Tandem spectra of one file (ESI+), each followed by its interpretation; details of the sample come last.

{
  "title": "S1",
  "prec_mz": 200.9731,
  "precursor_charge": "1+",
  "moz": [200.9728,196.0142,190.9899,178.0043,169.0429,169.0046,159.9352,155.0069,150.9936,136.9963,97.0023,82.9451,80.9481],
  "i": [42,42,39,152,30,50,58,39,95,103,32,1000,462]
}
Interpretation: Reads as inorganic or metal-containing ion. RT = 38 s

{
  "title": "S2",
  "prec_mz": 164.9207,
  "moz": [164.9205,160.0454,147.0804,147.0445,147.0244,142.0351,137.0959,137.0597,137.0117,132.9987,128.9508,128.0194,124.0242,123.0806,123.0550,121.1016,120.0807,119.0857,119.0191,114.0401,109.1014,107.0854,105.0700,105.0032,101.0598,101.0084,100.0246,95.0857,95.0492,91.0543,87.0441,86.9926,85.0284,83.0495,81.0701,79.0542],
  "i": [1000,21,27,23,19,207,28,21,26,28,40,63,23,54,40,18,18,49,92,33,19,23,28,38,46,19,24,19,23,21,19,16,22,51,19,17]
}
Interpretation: Not annotated. RT = 52 s

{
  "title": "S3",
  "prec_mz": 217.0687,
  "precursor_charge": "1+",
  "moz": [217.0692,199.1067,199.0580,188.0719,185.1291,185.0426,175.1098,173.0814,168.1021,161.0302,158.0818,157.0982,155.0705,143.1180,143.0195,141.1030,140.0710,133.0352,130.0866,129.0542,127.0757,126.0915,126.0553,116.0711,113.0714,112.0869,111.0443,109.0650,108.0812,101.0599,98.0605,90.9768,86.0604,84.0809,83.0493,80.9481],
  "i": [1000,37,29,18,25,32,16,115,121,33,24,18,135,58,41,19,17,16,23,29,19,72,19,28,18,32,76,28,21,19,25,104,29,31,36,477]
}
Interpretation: Tentative composition C7H14NaO6+. This scan alone may not settle the call. RT = 55 s

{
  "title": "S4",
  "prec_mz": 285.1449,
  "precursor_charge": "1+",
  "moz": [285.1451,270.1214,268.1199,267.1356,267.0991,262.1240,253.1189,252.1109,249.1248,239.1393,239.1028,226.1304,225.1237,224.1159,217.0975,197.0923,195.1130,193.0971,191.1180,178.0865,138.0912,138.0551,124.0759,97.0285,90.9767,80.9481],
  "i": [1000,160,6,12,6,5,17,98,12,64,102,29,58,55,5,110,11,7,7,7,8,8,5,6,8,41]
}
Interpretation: [M+H]+ of C13H20N2O5, probably Palythene, CC=CNC1=C(OC)C(=NCC(=O)O)CC(O)(CO)C1. Likely class: Carboxylic acids and derivatives. RT = 55 s.
Possible structures for C13H20N2O5 [M+H]+ (probability): 0.76 Palythene, CC=CNC1=C(OC)C(=NCC(=O)O)CC(O)(CO)C1 | 0.24 other
Assigned peaks: m/z 138.0551 C7H8NO2+ | m/z 138.0912 C8H12NO+ | m/z 178.0865 C10H12NO2+ | m/z 191.1180 C11H15N2O+ (loss of C2H6O4) | m/z 193.0971 C10H13N2O2+ (loss of C3H8O3) | m/z 195.1130 C10H15N2O2+ (loss of C3H6O3) | m/z 197.0923 C9H13N2O3+ (loss of C4H8O2) | m/z 224.1159 C11H16N2O3+• | m/z 225.1237 C11H17N2O3+ (loss of C2H4O2) | m/z 226.1304 C11H18N2O3+• | m/z 239.1028 C11H15N2O4+ (loss of C2H6O) | m/z 239.1393 C12H19N2O3+ (loss of CH2O2) | m/z 252.1109 C12H16N2O4+• | m/z 253.1189 C12H17N2O4+ (loss of CH4O) | m/z 270.1214 C12H18N2O5+• | m/z 285.1451 C13H21N2O5+ precursor

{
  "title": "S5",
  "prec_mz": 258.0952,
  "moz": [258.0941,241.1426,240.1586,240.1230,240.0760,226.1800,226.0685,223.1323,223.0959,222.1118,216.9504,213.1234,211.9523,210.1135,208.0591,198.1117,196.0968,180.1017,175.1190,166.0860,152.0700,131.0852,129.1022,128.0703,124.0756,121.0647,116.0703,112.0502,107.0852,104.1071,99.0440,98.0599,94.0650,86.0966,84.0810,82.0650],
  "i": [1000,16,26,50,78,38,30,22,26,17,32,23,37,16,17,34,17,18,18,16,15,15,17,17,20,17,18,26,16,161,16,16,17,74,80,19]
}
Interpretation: Likely Methyl 2-acetamido-2-deoxy-glucopyranoside, COC1OC(CO)C(O)C(O)C1NC(C)=O or a close isomer (C9H17NO6, [M+Na]+). Another ion of the same compound would help confirm this. RT = 56 s.
Assigned peaks: m/z 82.0650 C5H8N+ | m/z 84.0810 C5H10N+ | m/z 86.0966 C5H12N+ | m/z 94.0650 C6H8N+ | m/z 98.0599 C5H8NO+ | m/z 99.0440 C5H7O2+ | m/z 104.1071 C5H14NO+ | m/z 107.0852 C8H11+ | m/z 116.0703 C5H10NO2+ | m/z 121.0647 C8H9O+ | m/z 124.0756 C7H10NO+ | m/z 128.0703 C6H10NO2+ | m/z 152.0700 C8H10NO2+ | m/z 166.0860 C9H12NO2+ (loss of H5NaO4) | m/z 226.0685 C8H13NNaO5+ (loss of CH4O) | m/z 258.0941 C9H17NNaO6+ precursor

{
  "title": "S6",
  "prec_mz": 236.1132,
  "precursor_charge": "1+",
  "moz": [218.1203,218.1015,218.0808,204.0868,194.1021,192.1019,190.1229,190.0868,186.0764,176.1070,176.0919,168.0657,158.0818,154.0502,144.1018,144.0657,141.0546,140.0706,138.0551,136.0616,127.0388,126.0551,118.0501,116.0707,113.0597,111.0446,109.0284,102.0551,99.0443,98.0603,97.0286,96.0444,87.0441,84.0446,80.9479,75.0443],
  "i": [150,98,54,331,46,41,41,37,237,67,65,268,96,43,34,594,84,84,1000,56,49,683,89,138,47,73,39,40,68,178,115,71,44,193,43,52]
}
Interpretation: Likely Methyl 2-acetamido-2-deoxy-glucopyranoside, COC1OC(CO)C(O)C(O)C1NC(C)=O or a close isomer (C9H17NO6, [M+H]+). Likely class: Organooxygen compounds. RT = 57 s.
Assigned peaks: m/z 75.0443 C3H7O2+ | m/z 84.0446 C4H6NO+ | m/z 87.0441 C4H7O2+ | m/z 96.0444 C5H6NO+ | m/z 97.0286 C5H5O2+ | m/z 98.0603 C5H8NO+ | m/z 99.0443 C5H7O2+ | m/z 102.0551 C4H8NO2+ | m/z 111.0446 C6H7O2+ | m/z 113.0597 C6H9O2+ | m/z 116.0707 C5H10NO2+ | m/z 118.0501 C4H8NO3+ | m/z 126.0551 C6H8NO2+ | m/z 127.0388 C6H7O3+ | m/z 138.0551 C7H8NO2+ (loss of C2H10O4) | m/z 140.0706 C7H10NO2+ (loss of C2H8O4) | m/z 141.0546 C7H9O3+ (loss of C2H9NO3) | m/z 144.0657 C6H10NO3+ (loss of C3H8O3) | m/z 154.0502 C7H8NO3+ (loss of C2H10O3) | m/z 158.0818 C7H12NO3+ (loss of C2H6O3) | m/z 168.0657 C8H10NO3+ (loss of CH8O3) | m/z 176.0919 C7H14NO4+ (loss of C2H4O2) | m/z 186.0764 C8H12NO4+ (loss of CH6O2) | m/z 194.1021 C7H16NO5+ (loss of C2H2O) | m/z 204.0868 C8H14NO5+ (loss of CH4O) | m/z 218.1015 C9H16NO5+ (loss of H2O)

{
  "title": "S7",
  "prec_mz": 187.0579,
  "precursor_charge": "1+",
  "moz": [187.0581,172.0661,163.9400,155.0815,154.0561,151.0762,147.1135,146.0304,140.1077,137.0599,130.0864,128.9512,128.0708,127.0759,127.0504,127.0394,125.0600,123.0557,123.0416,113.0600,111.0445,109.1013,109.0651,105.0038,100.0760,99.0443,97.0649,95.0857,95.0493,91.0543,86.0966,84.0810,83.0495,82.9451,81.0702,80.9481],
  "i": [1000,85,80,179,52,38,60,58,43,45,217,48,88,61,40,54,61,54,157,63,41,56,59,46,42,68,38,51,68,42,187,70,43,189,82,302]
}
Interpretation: Precursor loses CH2O2 + H2O to 123.0416. Small ions: 127.0504 C5H7N2O2+, 123.0557 C6H7N2O+. RT = 58 s

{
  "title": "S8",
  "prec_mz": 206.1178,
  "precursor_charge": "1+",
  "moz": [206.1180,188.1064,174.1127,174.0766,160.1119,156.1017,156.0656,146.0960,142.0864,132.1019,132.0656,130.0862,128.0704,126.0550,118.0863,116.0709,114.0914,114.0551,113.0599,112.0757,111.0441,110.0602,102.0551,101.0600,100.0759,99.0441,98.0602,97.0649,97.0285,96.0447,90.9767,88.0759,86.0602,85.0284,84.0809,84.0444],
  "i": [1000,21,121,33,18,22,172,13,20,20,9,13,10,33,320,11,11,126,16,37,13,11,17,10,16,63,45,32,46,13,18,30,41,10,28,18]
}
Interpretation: Tentative composition C12H16NO2+. RT = 61 s.
Assigned peaks: m/z 84.0444 C4H6NO+ | m/z 84.0809 C5H10N+ | m/z 86.0602 C4H8NO+ | m/z 88.0759 C4H10NO+ | m/z 97.0285 C5H5O2+ | m/z 97.0649 C6H9O+ | m/z 98.0602 C5H8NO+ | m/z 99.0441 C5H7O2+ | m/z 100.0759 C5H10NO+ | m/z 102.0551 C4H8NO2+ | m/z 112.0757 C6H10NO+ (loss of C6H6O) | m/z 113.0599 C6H9O2+ (loss of C6H7N) | m/z 114.0551 C5H8NO2+ (loss of C7H8) | m/z 118.0863 C5H12NO2+ (loss of C7H4) | m/z 126.0550 C6H8NO2+ (loss of C6H8) | m/z 130.0862 C6H12NO2+ (loss of C6H4) | m/z 142.0864 C7H12NO2+ (loss of C5H4) | m/z 146.0960 C10H12N+ (loss of C2H4O2) | m/z 156.1017 C8H14NO2+ (loss of C4H2) | m/z 160.1119 C11H14N+ (loss of CH2O2) | m/z 188.1064 C12H14NO+ (loss of H2O) | m/z 206.1180 C12H16NO2+ precursor

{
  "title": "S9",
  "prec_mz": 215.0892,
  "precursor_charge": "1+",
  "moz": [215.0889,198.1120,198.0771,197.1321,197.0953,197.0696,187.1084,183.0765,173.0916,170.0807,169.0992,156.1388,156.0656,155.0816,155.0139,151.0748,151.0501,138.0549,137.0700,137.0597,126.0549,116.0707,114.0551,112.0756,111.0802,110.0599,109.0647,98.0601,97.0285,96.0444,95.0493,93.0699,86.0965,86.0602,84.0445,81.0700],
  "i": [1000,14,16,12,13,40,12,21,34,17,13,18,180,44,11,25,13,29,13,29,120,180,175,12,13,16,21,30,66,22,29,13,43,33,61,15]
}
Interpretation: Small ions: 156.0656 C7H10NO3+, 155.0816 C7H11N2O2+, 138.0549 C7H8NO2+, 112.0756 C6H10NO+, 111.0802 C7H11O+, 110.0599 C6H8NO+, 98.0601 C5H8NO+, 96.0444 C5H6NO+, 86.0602 C4H8NO+, 84.0445 C4H6NO+. RT = 62 s

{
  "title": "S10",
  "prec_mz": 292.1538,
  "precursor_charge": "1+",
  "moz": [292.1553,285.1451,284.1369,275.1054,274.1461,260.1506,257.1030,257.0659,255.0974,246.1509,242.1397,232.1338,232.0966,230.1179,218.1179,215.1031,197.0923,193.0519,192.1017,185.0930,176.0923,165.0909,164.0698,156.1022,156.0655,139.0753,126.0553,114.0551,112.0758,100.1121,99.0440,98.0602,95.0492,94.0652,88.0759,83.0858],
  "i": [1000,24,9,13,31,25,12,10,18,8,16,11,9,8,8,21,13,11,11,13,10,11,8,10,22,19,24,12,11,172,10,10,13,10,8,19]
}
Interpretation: Tentative composition C16H22NO4+. This scan alone may not settle the call. RT = 65 s.
Assigned peaks: m/z 83.0858 C6H11+ | m/z 88.0759 C4H10NO+ | m/z 94.0652 C6H8N+ | m/z 95.0492 C6H7O+ | m/z 98.0602 C5H8NO+ | m/z 99.0440 C5H7O2+ | m/z 100.1121 C6H14N+ | m/z 112.0758 C6H10NO+ | m/z 114.0551 C5H8NO2+ | m/z 126.0553 C6H8NO2+ | m/z 139.0753 C8H11O2+ | m/z 156.0655 C7H10NO3+ | m/z 156.1022 C8H14NO2+ | m/z 164.0698 C9H10NO2+ | m/z 165.0909 C10H13O2+ | m/z 176.0923 C7H14NO4+ | m/z 192.1017 C11H14NO2+ | m/z 218.1179 C13H16NO2+ (loss of C3H6O2) | m/z 230.1179 C14H16NO2+ (loss of C2H6O2) | m/z 232.0966 C13H14NO3+ (loss of C3H8O) | m/z 232.1338 C14H18NO2+ (loss of C2H4O2) | m/z 242.1397 C12H20NO4+ (loss of C4H2) | m/z 292.1553 C16H22NO4+ precursor

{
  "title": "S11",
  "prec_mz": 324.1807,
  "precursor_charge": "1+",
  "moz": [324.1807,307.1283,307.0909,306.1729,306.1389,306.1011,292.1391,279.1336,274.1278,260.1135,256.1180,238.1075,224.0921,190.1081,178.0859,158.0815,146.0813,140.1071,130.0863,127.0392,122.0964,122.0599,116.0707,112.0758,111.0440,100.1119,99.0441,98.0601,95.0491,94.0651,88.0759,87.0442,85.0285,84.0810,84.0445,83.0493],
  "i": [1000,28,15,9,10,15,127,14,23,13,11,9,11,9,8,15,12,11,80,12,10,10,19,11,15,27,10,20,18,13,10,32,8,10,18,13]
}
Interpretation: Tentative composition C17H26NO5+. Another ion of the same compound would help confirm this. RT = 66 s.
Assigned peaks: m/z 83.0493 C5H7O+ | m/z 84.0445 C4H6NO+ | m/z 84.0810 C5H10N+ | m/z 85.0285 C4H5O2+ | m/z 87.0442 C4H7O2+ | m/z 88.0759 C4H10NO+ | m/z 94.0651 C6H8N+ | m/z 95.0491 C6H7O+ | m/z 98.0601 C5H8NO+ | m/z 99.0441 C5H7O2+ | m/z 100.1119 C6H14N+ | m/z 111.0440 C6H7O2+ | m/z 112.0758 C6H10NO+ | m/z 116.0707 C5H10NO2+ | m/z 122.0599 C7H8NO+ | m/z 122.0964 C8H12N+ | m/z 127.0392 C6H7O3+ | m/z 130.0863 C6H12NO2+ | m/z 140.1071 C8H14NO+ | m/z 146.0813 C6H12NO3+ | m/z 158.0815 C7H12NO3+ | m/z 178.0859 C10H12NO2+ | m/z 190.1081 C8H16NO4+ | m/z 224.0921 C11H14NO4+ | m/z 238.1075 C12H16NO4+ (loss of C5H10O) | m/z 256.1180 C12H18NO5+ (loss of C5H8) | m/z 324.1807 C17H26NO5+ precursor

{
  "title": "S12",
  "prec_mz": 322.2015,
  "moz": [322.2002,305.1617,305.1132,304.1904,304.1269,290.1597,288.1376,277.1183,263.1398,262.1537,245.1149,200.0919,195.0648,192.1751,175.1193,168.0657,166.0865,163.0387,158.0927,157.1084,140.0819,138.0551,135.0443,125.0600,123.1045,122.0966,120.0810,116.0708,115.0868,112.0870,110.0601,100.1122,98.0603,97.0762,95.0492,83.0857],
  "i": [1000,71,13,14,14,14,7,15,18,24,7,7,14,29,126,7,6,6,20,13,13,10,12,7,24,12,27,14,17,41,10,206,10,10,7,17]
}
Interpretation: Tentative composition C18H28NO4+. This scan alone may not settle the call. RT = 69 s.
Assigned peaks: m/z 83.0857 C6H11+ | m/z 98.0603 C5H8NO+ | m/z 100.1122 C6H14N+ | m/z 110.0601 C6H8NO+ | m/z 116.0708 C5H10NO2+ | m/z 120.0810 C8H10N+ | m/z 122.0966 C8H12N+ | m/z 135.0443 C8H7O2+ | m/z 138.0551 C7H8NO2+ | m/z 192.1751 C13H22N+ | m/z 195.0648 C10H11O4+ | m/z 304.1904 C18H26NO3+ (loss of H2O) | m/z 322.2002 C18H28NO4+ precursor

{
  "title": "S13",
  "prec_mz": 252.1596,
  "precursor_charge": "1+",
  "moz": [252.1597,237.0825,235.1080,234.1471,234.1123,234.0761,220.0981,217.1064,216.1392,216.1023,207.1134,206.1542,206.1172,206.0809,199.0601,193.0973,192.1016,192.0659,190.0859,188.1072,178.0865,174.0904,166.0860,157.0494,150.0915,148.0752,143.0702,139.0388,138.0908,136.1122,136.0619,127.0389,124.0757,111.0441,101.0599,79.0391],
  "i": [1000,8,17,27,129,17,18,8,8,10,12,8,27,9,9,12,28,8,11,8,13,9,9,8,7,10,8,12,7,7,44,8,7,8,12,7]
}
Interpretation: Tentative composition C14H22NO3+. This scan alone may not settle the call. RT = 72 s

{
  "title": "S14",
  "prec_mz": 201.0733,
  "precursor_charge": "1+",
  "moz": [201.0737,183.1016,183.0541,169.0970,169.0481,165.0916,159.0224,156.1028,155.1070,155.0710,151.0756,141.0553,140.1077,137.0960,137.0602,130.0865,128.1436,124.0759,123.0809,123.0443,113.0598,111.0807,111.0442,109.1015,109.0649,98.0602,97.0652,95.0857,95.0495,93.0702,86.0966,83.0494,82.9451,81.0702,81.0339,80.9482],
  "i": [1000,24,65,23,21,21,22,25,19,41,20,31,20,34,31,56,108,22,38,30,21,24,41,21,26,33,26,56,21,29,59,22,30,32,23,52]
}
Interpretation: Precursor loses CH4O to 169.0481. Small ions: 124.0759 C7H10NO+, 98.0602 C5H8NO+. RT = 74 s

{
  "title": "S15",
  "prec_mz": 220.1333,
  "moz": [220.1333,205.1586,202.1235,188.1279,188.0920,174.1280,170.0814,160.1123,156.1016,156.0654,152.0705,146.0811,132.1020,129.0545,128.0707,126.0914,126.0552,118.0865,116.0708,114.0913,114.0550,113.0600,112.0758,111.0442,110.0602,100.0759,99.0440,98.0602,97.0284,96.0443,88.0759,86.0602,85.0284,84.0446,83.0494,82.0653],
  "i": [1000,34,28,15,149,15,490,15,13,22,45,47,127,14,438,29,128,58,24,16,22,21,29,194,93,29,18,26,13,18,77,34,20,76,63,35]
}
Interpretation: Ion C13H18NO2+, likely [M+H]+ of C13H17NO2; structure open. RT = 77 s.
Assigned peaks: m/z 82.0653 C5H8N+ | m/z 83.0494 C5H7O+ | m/z 84.0446 C4H6NO+ | m/z 85.0284 C4H5O2+ | m/z 86.0602 C4H8NO+ | m/z 88.0759 C4H10NO+ | m/z 98.0602 C5H8NO+ | m/z 100.0759 C5H10NO+ | m/z 110.0602 C6H8NO+ | m/z 111.0442 C6H7O2+ | m/z 112.0758 C6H10NO+ | m/z 113.0600 C6H9O2+ | m/z 114.0550 C5H8NO2+ | m/z 116.0708 C5H10NO2+ | m/z 118.0865 C5H12NO2+ | m/z 126.0552 C6H8NO2+ (loss of C7H10) | m/z 126.0914 C7H12NO+ (loss of C6H6O) | m/z 128.0707 C6H10NO2+ (loss of C7H8) | m/z 132.1020 C6H14NO2+ (loss of C7H4) | m/z 152.0705 C8H10NO2+ (loss of C5H8) | m/z 202.1235 C13H16NO+ (loss of H2O) | m/z 220.1333 C13H18NO2+ precursor

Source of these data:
Source given for the study: Ocean Environmental Samples
Mass spectrometer: Q Exactive
Method: Q Exactive
Setting: ocean, CCE P2107 cruise
Project: 220420 CCEP2107JA EnvMetabOrbi
Keywords: Ocean
